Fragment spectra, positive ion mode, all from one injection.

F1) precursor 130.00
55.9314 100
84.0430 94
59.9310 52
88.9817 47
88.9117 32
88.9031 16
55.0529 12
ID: Likely inorganic or metal-containing ion. Confidence 0.80. Retention 4.5 min.

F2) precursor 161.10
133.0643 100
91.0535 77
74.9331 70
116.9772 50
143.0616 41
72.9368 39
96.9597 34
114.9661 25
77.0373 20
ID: Likely inorganic or metal-containing ion. A better scan would help confirm this. Confidence 0.78. Retention 4.5 min.

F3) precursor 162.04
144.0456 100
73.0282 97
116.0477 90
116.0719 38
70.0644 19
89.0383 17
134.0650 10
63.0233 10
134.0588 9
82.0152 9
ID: By mass alone: 73.0282 C3H5O2+. Retention 4.5 min.

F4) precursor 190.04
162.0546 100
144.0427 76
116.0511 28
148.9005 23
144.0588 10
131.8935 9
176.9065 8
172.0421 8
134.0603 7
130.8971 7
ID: Likely inorganic or metal-containing ion. A better scan would help confirm this. Confidence 0.78. Retention 4.5 min.

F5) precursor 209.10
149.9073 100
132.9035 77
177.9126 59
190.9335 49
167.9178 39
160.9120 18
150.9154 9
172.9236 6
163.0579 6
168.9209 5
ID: Likely inorganic or metal-containing ion. Confidence 0.80. Retention 4.5 min.

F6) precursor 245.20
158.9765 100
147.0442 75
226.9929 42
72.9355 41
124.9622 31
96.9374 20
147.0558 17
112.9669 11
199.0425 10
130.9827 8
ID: Likely inorganic or metal-containing ion. A better scan would help confirm this. Confidence 0.78. Retention 4.4 min.

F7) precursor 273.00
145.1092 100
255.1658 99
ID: Likely inorganic or metal-containing ion. A better scan would help confirm this. Confidence 0.78. Retention 4.5 min.

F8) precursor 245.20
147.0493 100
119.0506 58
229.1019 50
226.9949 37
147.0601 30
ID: Likely inorganic or metal-containing ion. A better scan would help confirm this. Confidence 0.78. Retention 4.5 min.

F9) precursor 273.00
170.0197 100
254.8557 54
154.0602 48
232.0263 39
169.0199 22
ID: Likely inorganic or metal-containing ion. A better scan would help confirm this. Confidence 0.78. Retention 4.4 min.

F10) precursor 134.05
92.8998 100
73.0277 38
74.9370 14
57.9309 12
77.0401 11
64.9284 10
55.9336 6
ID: Likely inorganic or metal-containing ion. A better scan would help confirm this. Confidence 0.78. Retention 4.5 min.

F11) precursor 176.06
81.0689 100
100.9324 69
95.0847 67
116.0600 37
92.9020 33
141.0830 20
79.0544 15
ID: Likely inorganic or metal-containing ion. A better scan would help confirm this. Confidence 0.78. Retention 4.5 min.

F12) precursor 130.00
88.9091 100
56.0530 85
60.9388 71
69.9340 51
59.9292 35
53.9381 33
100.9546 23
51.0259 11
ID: Likely inorganic or metal-containing ion. A better scan would help confirm this. Confidence 0.78. Retention 4.5 min.

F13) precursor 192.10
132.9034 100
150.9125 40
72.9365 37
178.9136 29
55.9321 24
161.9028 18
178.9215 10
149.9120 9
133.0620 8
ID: Likely inorganic or metal-containing ion. Confidence 0.80. Retention 4.5 min.

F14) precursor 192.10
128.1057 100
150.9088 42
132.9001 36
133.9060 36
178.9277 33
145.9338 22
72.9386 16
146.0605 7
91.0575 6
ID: Likely inorganic or metal-containing ion. A better scan would help confirm this. Confidence 0.78. Retention 4.5 min.

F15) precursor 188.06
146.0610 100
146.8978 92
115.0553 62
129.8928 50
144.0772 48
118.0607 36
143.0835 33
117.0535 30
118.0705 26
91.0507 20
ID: Likely inorganic or metal-containing ion. A better scan would help confirm this. Confidence 0.78. Retention 4.5 min.

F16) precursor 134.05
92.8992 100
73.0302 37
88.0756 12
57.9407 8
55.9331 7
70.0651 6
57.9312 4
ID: Likely inorganic or metal-containing ion. A better scan would help confirm this. Confidence 0.78. Retention 4.5 min.

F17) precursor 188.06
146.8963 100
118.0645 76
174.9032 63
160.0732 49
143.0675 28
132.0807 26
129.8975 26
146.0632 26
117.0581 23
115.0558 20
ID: Likely inorganic or metal-containing ion. A better scan would help confirm this. Confidence 0.78. Retention 4.5 min.

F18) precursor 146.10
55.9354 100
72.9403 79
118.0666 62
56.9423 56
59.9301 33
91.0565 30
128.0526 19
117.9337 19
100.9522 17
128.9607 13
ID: Likely inorganic or metal-containing ion. A better scan would help confirm this. Confidence 0.78. Retention 4.5 min.

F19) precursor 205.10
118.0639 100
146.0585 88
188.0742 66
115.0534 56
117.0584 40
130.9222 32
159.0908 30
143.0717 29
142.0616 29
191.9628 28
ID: Likely inorganic or metal-containing ion. A better scan would help confirm this. Confidence 0.78. Retention 4.5 min.

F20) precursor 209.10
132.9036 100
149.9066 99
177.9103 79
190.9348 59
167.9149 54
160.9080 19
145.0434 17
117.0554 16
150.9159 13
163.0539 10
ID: Likely inorganic or metal-containing ion. Confidence 0.80. Retention 4.4 min.

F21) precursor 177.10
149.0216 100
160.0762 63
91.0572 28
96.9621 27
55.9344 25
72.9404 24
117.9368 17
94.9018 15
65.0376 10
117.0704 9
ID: Likely inorganic or metal-containing ion. A better scan would help confirm this. Confidence 0.78. Retention 4.5 min.

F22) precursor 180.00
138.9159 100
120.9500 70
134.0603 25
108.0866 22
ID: Likely inorganic or metal-containing ion. A better scan would help confirm this. Confidence 0.78. Retention 4.5 min.

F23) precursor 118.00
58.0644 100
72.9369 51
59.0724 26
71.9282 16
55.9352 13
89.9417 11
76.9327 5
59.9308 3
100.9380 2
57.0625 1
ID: Likely inorganic or metal-containing ion. Confidence 0.80. Retention 4.5 min.

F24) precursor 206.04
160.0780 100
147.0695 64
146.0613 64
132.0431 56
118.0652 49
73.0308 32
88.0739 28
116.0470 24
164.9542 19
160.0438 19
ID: Likely inorganic or metal-containing ion. A better scan would help confirm this. Confidence 0.78. Retention 4.5 min.

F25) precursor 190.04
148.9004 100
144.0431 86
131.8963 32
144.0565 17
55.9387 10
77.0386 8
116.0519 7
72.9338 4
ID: Likely inorganic or metal-containing ion. Confidence 0.80. Retention 4.5 min.

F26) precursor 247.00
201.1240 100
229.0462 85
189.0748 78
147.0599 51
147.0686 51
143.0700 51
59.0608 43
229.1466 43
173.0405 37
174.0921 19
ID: Unknown. Retention 4.4 min.

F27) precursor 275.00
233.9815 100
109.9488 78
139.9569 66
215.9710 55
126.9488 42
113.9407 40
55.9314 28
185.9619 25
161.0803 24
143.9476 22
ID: Likely inorganic or metal-containing ion. A better scan would help confirm this. Confidence 0.78. Retention 4.5 min.

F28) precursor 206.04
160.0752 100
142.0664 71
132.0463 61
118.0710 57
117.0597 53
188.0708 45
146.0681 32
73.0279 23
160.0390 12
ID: Likely inorganic or metal-containing ion. A better scan would help confirm this. Confidence 0.78. Retention 4.5 min.

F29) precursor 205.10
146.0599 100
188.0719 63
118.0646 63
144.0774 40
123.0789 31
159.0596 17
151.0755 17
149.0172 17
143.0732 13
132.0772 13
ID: Likely inorganic or metal-containing ion. A better scan would help confirm this. Confidence 0.78. Retention 4.5 min.

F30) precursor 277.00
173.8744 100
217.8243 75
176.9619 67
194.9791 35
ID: Likely inorganic or metal-containing ion. A better scan would help confirm this. Confidence 0.78. Retention 4.5 min.

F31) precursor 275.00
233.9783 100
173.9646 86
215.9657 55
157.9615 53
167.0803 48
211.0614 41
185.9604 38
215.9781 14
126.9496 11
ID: Likely inorganic or metal-containing ion. A better scan would help confirm this. Confidence 0.78. Retention 4.4 min.

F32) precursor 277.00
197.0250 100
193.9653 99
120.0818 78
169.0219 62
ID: Likely inorganic or metal-containing ion. A better scan would help confirm this. Confidence 0.78. The spectrum may be mixed. Retention 4.5 min.

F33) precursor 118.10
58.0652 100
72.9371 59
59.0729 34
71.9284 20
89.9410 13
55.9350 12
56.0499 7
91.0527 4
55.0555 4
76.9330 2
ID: Unknown. Retention 4.5 min.

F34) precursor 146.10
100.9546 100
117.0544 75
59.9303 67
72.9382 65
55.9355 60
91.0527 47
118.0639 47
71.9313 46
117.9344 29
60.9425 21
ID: Likely inorganic or metal-containing ion. A better scan would help confirm this. Confidence 0.78. Retention 4.5 min.

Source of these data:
Sample origin: Mus musculus
Instrument: ABI Sciex 5600 TripleTOF
Treatment: none (chow diet)
Material: serum
Genotype: wild type
This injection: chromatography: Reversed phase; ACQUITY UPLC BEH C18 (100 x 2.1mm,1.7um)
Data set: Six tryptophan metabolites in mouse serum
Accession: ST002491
